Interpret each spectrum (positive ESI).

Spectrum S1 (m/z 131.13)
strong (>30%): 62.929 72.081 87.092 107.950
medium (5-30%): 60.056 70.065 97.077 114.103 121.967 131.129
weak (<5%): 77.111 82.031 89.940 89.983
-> By mass alone: 114.103 C5H12N3+, 87.092 C4H11N2+, 72.081 C4H10N+, 70.065 C4H8N+. Possible markers: 70.065 (proline immonium). RT = 14.0 min

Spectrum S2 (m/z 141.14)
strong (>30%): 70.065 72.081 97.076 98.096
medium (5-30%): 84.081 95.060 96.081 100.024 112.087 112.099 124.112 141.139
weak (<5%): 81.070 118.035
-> By mass alone: 124.112 C8H14N+, 98.096 C6H12N+, 97.076 C5H9N2+, 96.081 C6H10N+, 84.081 C5H10N+, 72.081 C4H10N+, 70.065 C4H8N+. Possible markers: 70.065 (proline immonium). RT = 14.0 min

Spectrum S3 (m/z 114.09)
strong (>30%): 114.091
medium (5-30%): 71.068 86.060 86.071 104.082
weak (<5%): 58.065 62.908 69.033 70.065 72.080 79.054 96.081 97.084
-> By mass alone: 96.081 C6H10N+, 86.071 C3H8N3+, 86.060 C4H8NO+, 72.080 C4H10N+, 70.065 C4H8N+, 69.033 C4H5O+, 58.065 C3H8N+. Possible markers: 70.065 (proline immonium). RT = 14.0 min

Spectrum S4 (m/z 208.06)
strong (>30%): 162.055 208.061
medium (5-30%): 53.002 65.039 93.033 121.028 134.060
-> By mass alone: 93.033 C6H5O+, 65.039 C5H5+. RT = 14.0 min

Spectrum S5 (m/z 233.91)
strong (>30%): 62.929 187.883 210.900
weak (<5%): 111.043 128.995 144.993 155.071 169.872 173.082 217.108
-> Reads as inorganic or metal-containing ion. Estimated probability 0.80. RT = 14.0 min

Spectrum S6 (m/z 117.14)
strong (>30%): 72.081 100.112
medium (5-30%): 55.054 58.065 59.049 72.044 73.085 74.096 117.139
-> By mass alone: 100.112 C6H14N+, 74.096 C4H12N+, 72.081 C4H10N+, 58.065 C3H8N+. RT = 14.0 min

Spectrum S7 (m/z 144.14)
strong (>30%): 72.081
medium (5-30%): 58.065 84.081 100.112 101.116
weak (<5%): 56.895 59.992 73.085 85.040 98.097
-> By mass alone: 84.081 C5H10N+, 72.081 C4H10N+, 58.065 C3H8N+. RT = 14.1 min

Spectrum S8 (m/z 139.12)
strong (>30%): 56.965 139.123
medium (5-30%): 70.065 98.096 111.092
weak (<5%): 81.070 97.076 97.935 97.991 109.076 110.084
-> Unknown. RT = 14.1 min

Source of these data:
Species: Homo sapiens
MS platform: Q Exactive
This injection: method: pHILIC, Q Exactive, positive mode MS/MS; smoking: NonSmoker; material: urine; extract: chloroform/methanol/water (1:3:1); clinical group: resistant hypertension patients
Study: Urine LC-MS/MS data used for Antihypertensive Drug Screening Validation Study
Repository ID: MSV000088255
